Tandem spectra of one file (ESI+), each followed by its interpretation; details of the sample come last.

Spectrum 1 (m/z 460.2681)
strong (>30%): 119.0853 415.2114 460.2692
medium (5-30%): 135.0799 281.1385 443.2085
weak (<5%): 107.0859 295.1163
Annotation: Best ion formula, uncertain: C26H38NO6+. RT 44 s.
Peaks:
  m/z 119.0853 C9H11+
  m/z 135.0799 C9H11O+
  m/z 281.1385 C15H21O5+
  m/z 415.2114 C24H31O6+
  m/z 460.2692 C26H38NO6+ (precursor)

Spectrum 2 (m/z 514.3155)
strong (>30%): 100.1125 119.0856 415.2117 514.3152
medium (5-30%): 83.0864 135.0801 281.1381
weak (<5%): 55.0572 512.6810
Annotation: Formula candidates: C30H44NO6+, score 0.50. By mass alone: 119.0856 C9H11+, 100.1125 C6H14N+, 83.0864 C6H11+. RT 44 s.

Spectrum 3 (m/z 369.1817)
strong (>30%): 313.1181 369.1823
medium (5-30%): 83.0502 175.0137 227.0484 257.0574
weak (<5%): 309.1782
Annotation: Best ion formula, uncertain: C21H25N2O4+. RT 48 s.
Peaks:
  m/z 83.0502 C5H7O+
  m/z 257.0574 C13H9N2O4+
  m/z 313.1181 C17H17N2O4+
  m/z 369.1823 C21H25N2O4+ (precursor)

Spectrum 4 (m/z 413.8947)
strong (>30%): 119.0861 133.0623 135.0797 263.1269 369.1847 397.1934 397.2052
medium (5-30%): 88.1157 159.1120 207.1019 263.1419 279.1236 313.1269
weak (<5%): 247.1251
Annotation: Likely inorganic or metal-containing ion. This scan alone may not settle the call. RT 48 s.

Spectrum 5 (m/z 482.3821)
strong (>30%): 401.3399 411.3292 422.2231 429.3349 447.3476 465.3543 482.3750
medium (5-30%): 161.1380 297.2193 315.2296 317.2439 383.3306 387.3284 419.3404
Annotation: Neutral losses: NH3 to 465.3543, H2O + NH3 to 447.3476. RT 48 s.

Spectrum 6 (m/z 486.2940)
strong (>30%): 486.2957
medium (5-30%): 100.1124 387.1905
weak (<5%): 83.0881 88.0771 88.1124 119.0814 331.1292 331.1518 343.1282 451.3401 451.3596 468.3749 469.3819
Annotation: By mass alone: 100.1124 C6H14N+, 88.1124 C5H14N+. RT 48 s.

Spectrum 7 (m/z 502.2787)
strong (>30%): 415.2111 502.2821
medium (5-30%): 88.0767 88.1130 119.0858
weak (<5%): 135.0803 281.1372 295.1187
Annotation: Formula candidates: C28H40NO7+, score 0.43. By mass alone: 119.0858 C9H11+, 88.1130 C5H14N+, 88.0767 C4H10NO+. RT 48 s.

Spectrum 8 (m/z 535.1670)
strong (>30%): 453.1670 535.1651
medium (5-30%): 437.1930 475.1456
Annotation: Neutral losses: C2H4O2 to 475.1456, H3PO4 to 437.1930. RT 49 s.

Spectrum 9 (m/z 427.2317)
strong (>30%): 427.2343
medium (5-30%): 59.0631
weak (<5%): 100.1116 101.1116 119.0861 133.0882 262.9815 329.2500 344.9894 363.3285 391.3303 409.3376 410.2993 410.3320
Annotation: By mass alone: 119.0861 C9H11+, 100.1116 C6H14N+. RT 51 s.

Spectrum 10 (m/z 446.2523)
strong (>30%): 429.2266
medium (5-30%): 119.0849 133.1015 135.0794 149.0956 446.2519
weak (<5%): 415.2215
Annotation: Neutral losses: NH3 to 429.2266. By mass alone: 133.1015 C10H13+, 119.0849 C9H11+. RT 51 s.

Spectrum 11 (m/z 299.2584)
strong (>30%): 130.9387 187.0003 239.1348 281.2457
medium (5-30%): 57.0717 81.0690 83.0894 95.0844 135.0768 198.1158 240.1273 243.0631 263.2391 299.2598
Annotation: Composition C18H35O3+; not identified further. This scan alone may not settle the call. RT 53 s.

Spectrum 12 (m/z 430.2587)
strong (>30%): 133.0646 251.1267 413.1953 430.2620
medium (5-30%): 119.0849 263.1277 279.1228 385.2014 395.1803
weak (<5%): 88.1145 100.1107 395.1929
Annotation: Neutral losses: C2H7N to 385.2014. By mass alone: 119.0849 C9H11+. RT 53 s.

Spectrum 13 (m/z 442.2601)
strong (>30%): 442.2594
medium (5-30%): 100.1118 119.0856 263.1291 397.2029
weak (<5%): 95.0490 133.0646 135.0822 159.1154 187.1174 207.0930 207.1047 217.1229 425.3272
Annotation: Best ion formula, uncertain: C26H36NO5+. RT 53 s.
Peaks:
  m/z 100.1118 C6H14N+
  m/z 119.0856 C9H11+
  m/z 133.0646 C9H9O+
  m/z 217.1229 C14H17O2+
  m/z 263.1291 C15H19O4+
  m/z 397.2029 C24H29O5+
  m/z 442.2594 C26H36NO5+ (precursor)

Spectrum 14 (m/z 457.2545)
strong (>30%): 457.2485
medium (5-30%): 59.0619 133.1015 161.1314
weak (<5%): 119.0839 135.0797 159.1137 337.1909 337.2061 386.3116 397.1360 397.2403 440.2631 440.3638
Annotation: By mass alone: 133.1015 C10H13+. RT 54 s.

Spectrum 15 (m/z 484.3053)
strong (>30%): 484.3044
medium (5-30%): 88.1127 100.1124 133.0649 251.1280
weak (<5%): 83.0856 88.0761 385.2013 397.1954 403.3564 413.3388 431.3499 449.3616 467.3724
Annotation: Formula candidates: C29H42NO5+, score 0.42. By mass alone: 100.1124 C6H14N+, 88.1127 C5H14N+, 88.0761 C4H10NO+, 83.0856 C6H11+. RT 54 s.

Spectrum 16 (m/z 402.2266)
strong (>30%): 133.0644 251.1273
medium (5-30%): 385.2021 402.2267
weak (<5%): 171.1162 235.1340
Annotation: Best ion formula, uncertain: C23H32NO5+. RT 55 s.
Peaks:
  m/z 133.0644 C9H9O+
  m/z 235.1340 C14H19O3+
  m/z 251.1273 C14H19O4+
  m/z 385.2021 C23H29O5+
  m/z 402.2267 C23H32NO5+ (precursor)

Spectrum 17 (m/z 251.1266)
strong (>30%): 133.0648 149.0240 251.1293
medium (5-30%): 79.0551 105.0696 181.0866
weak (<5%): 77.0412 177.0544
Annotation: Ion C14H19O4+, likely [M+H]+ of C14H18O4; structure open. Likely class: Benzene and substituted derivatives. RT 58 s.
Peaks:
  m/z 79.0551 C6H7+
  m/z 105.0696 C8H9+
  m/z 133.0648 C9H9O+
  m/z 149.0240 C8H5O3+
  m/z 177.0544 C10H9O3+
  m/z 181.0866 C10H13O3+
  m/z 251.1293 C14H19O4+ (precursor)

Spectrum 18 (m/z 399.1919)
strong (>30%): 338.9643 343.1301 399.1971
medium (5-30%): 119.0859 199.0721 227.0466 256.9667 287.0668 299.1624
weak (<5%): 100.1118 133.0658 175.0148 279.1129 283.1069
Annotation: Neutral losses: C4H8 to 343.1301. By mass alone: 119.0859 C9H11+. RT 58 s.

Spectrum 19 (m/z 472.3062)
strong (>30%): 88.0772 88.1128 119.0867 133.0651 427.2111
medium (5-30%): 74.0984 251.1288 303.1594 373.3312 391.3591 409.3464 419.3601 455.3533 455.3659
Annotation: By mass alone: 119.0867 C9H11+, 88.1128 C5H14N+. RT 59 s.

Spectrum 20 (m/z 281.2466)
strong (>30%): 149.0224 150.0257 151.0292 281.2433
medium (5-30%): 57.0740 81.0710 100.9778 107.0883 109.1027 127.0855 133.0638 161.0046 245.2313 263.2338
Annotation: By mass alone: 81.0710 C6H9+. RT 61 s.

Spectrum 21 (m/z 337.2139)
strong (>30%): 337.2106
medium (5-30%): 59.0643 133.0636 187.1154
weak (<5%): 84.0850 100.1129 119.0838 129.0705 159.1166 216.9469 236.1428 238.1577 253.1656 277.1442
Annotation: By mass alone: 159.1166 C12H15+, 129.0705 C10H9+, 100.1129 C6H14N+. RT 61 s.

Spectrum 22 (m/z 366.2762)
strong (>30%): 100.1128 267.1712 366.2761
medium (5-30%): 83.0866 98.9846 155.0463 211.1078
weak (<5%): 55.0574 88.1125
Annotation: Best ion formula, uncertain: C18H41NO4P+. Likely class: Organic phosphoric acids and derivatives. RT 62 s.
Peaks:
  m/z 83.0866 C6H11+
  m/z 88.1125 C5H14N+
  m/z 98.9846 H4O4P+
  m/z 100.1128 C6H14N+
  m/z 155.0463 C4H12O4P+
  m/z 267.1712 C12H28O4P+
  m/z 366.2761 C18H41NO4P+ (precursor)

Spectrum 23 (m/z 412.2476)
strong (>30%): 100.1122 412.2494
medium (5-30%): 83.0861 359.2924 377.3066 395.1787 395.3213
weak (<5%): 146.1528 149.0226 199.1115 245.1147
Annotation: By mass alone: 100.1122 C6H14N+, 83.0861 C6H11+. RT 62 s.

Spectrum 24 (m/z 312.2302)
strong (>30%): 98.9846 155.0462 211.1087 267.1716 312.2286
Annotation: Ion C14H35NO4P+, likely [M+NH4]+ of C14H31O4P; structure open. Likely class: Organic phosphoric acids and derivatives. RT 63 s.
Chance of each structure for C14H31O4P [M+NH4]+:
  dibutyl hexyl phosphate, CCCCCCOP(=O)(OCCCC)OCCCC, p=0.11
  butyl ethyl octyl phosphate, CCCCCCCCOP(=O)(OCC)OCCCC, p=0.04
  not listed, p=0.85
Peaks:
  m/z 98.9846 H4O4P+
  m/z 155.0462 C4H12O4P+
  m/z 211.1087 C8H20O4P+
  m/z 267.1716 C12H28O4P+
  m/z 312.2286 C14H35NO4P+ (precursor)

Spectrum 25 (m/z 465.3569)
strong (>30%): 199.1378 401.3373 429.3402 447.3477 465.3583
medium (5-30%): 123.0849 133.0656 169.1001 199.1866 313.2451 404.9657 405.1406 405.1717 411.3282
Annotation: Ion C28H49O5+, likely [M+H]+ of C28H48O5; structure open. RT 64 s.

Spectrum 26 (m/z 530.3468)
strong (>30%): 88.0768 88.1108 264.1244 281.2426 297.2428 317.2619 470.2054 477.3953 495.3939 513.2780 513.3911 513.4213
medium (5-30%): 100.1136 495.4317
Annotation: By mass alone: 88.0768 C4H10NO+. RT 65 s.

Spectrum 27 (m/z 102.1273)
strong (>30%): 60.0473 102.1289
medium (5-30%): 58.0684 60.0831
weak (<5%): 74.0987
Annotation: Best ion formula, uncertain: C6H16N+. RT 65 s.

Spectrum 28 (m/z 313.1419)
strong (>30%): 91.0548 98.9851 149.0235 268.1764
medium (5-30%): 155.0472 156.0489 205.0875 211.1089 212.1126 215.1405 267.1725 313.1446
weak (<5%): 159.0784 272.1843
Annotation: Composition C19H21O4+; not identified further. This scan alone may not settle the call. Some main peaks are unassigned, so the spectrum may be mixed. RT 66 s.

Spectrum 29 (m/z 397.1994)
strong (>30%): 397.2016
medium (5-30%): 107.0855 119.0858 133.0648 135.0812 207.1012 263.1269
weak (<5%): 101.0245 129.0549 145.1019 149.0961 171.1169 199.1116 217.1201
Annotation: Best ion formula, uncertain: C24H29O5+. RT 67 s.
Chance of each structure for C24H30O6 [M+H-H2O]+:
  Dimethyldibenzylidene sorbitol, Cc1ccc(C2OC3COC(c4ccc(C)c(C)c4)OC3C(C(O)CO)O2)cc1C, p=0.10
  Cc1cc(C)cc(C2OC3COC(c4cc(C)cc(C)c4)OC3C(C(O)CO)O2)c1, p=0.03
  not listed, p=0.87
Peaks:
  m/z 107.0855 C8H11+
  m/z 119.0858 C9H11+
  m/z 129.0549 C6H9O3+
  m/z 133.0648 C9H9O+
  m/z 135.0812 C9H11O+
  m/z 145.1019 C11H13+
  m/z 149.0961 C10H13O+
  m/z 171.1169 C13H15+
  m/z 199.1116 C14H15O+
  m/z 207.1012 C12H15O3+
  m/z 263.1269 C15H19O4+
  m/z 397.2016 C24H29O5+ (precursor)

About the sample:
Species: Homo sapiens
Sample: treatment: peak exercise; method: reversed-phase LC-MS, positive mode, QTOF; material: plasma; clinical group: healthy control
Title: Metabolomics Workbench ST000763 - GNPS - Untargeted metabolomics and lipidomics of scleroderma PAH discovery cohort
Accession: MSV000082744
